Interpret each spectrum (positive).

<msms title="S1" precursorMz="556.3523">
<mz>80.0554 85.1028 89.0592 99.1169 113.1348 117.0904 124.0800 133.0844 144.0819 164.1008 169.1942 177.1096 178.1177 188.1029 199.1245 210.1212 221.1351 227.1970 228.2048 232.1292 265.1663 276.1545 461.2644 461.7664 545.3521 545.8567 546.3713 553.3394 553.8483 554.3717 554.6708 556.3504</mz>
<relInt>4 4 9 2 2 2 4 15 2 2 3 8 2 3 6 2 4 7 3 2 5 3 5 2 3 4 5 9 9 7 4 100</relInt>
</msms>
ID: By mass alone: 169.1942 C12H25+, 99.1169 C7H15+, 89.0592 C4H9O2+. Often a marker: 89.0592 (polyethylene glycol unit); isomers are possible. Formula: undetermined. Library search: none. Retention 6.0 min.

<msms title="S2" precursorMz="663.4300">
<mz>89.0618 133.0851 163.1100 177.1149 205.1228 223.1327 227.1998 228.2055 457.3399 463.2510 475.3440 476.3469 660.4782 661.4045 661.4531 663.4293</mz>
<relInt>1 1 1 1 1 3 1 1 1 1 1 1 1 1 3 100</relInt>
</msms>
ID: Tentative composition C32H64NaO12+. Another ion of the same compound would help confirm this. Retention 6.1 min.

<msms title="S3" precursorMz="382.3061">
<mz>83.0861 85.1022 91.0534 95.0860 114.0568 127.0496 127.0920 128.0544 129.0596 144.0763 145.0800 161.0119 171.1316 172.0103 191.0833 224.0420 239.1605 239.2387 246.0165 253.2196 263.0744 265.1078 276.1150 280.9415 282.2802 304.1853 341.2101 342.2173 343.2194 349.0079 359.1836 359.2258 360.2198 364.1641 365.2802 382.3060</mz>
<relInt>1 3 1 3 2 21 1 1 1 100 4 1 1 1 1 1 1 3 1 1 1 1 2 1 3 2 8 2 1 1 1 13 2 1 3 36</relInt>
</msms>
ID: Tentative composition C21H40N3O3+. A better scan would help confirm this. Retention 6.0 min.
Peak assignments: m/z 382.3060 C21H40N3O3+ (precursor); m/z 144.0763 C5H10N3O2+; m/z 127.0496 C5H7N2O2+

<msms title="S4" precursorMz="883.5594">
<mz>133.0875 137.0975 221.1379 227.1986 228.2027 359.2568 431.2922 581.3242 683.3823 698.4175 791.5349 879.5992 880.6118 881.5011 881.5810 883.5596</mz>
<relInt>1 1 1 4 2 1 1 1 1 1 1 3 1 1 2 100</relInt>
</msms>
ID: Tentative composition C42H84NaO17+. Another ion of the same compound would help confirm this. Retention 6.0 min.

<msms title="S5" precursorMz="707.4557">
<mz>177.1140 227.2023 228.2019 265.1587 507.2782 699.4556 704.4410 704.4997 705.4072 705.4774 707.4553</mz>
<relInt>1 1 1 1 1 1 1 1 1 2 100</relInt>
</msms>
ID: Tentative composition C34H68NaO13+. A better scan would help confirm this. Retention 6.1 min.

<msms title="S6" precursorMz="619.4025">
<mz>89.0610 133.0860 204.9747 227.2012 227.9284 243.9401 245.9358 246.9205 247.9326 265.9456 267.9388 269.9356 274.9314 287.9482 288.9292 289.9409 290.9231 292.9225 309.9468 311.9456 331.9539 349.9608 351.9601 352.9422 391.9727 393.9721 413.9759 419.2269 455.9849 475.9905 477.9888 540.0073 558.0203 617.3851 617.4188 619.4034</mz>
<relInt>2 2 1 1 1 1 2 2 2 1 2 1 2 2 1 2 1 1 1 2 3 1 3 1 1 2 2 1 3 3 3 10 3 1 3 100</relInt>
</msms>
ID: Tentative composition C30H60NaO11+. A better scan would help confirm this. Retention 6.1 min.

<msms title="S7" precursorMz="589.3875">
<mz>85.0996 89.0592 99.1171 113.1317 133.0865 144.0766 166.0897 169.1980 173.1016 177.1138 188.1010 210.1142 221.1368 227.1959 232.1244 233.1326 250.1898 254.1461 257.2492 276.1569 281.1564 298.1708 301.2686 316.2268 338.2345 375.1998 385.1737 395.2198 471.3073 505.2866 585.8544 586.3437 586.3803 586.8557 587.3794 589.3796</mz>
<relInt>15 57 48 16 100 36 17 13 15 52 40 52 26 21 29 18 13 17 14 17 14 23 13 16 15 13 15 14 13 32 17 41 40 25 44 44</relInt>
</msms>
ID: By mass alone: 144.0766 C5H10N3O2+, 113.1317 C8H17+, 99.1171 C7H15+, 89.0592 C4H9O2+. Often a marker: 89.0592 (polyethylene glycol unit); isomers are possible. Formula: undetermined. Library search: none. Retention 6.0 min.

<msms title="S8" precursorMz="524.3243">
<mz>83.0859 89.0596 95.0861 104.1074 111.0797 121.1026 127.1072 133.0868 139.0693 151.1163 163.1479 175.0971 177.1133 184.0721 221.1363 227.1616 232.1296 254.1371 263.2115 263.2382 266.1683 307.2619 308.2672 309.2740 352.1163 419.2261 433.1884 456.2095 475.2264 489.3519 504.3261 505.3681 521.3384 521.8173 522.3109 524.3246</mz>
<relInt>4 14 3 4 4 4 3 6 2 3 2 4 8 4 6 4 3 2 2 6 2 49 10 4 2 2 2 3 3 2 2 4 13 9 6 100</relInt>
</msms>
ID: By mass alone: 104.1074 C5H14NO+, 95.0861 C7H11+, 89.0596 C4H9O2+, 83.0859 C6H11+. Often a marker: 89.0596 (polyethylene glycol unit); isomers are possible. Formula: undetermined. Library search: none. Retention 5.9 min.

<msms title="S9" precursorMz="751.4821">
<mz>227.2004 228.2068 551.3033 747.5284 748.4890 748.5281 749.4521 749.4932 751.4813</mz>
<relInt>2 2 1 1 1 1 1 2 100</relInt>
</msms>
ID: Tentative composition C36H72NaO14+. Retention 6.1 min.

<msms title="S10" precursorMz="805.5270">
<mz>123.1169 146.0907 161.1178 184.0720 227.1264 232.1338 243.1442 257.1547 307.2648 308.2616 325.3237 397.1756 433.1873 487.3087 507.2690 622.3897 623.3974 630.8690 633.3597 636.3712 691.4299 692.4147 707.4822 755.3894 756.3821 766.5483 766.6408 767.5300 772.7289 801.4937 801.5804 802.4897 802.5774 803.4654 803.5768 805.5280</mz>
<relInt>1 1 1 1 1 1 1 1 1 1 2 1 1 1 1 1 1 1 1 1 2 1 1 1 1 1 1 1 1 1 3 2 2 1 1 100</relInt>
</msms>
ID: By mass alone: 123.1169 C9H15+. Formula: undetermined. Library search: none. Retention 5.9 min.

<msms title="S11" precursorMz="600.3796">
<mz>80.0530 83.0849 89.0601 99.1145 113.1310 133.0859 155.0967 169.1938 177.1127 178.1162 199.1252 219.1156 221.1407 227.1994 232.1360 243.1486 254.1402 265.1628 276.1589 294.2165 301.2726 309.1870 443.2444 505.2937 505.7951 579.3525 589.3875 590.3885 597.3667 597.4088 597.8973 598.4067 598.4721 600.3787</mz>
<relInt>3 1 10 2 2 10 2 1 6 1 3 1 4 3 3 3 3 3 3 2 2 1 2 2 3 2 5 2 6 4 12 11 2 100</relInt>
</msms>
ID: By mass alone: 89.0601 C4H9O2+, 83.0849 C6H11+. Often a marker: 89.0601 (polyethylene glycol unit); isomers are possible. Formula: undetermined. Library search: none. Retention 6.0 min.

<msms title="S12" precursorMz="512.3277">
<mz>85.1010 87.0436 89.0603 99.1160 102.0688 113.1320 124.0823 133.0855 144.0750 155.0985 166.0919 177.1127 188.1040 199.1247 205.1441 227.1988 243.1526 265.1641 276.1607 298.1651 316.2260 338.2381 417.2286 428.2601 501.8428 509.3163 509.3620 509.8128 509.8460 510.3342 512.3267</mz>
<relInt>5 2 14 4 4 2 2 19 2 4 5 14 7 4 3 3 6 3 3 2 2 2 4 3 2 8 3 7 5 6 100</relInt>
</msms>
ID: By mass alone: 113.1320 C8H17+, 99.1160 C7H15+, 89.0603 C4H9O2+, 87.0436 C4H7O2+, 85.1010 C6H13+. Often a marker: 89.0603 (polyethylene glycol unit); isomers are possible. Formula: undetermined. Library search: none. Retention 6.0 min.

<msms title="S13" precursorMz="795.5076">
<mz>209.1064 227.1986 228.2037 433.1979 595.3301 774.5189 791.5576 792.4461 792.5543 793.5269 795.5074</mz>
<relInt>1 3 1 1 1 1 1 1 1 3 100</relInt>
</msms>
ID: Tentative composition C38H76NaO15+. Another ion of the same compound would help confirm this. Retention 6.1 min.

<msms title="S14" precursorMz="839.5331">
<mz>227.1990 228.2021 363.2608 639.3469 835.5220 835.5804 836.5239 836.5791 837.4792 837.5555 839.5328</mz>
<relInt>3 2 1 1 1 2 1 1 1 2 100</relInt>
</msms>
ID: Tentative composition C40H80NaO16+. Another ion of the same compound would help confirm this. Retention 6.1 min.

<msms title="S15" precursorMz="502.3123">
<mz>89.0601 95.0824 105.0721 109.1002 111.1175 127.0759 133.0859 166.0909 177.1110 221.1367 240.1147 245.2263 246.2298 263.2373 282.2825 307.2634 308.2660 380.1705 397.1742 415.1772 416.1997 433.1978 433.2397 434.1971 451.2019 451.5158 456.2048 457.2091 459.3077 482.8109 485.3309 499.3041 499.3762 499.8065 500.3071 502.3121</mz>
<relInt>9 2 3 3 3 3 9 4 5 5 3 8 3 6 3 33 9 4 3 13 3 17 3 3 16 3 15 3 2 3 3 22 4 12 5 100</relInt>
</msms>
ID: Tentative composition C27H45NNaO6+. A better scan would help confirm this. Retention 5.9 min.

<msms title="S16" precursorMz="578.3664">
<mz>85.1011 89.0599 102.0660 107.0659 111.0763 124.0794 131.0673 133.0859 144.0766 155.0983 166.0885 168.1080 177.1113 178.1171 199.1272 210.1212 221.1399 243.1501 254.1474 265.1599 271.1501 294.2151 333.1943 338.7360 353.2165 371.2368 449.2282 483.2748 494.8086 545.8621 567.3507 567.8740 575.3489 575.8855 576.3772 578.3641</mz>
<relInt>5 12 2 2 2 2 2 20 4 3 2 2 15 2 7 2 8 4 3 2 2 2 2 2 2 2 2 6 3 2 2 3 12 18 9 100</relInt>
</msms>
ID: By mass alone: 144.0766 C5H10N3O2+, 102.0660 C3H8N3O+, 89.0599 C4H9O2+, 85.1011 C6H13+. Often a marker: 89.0599 (polyethylene glycol unit); isomers are possible. Formula: undetermined. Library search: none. Retention 6.0 min.
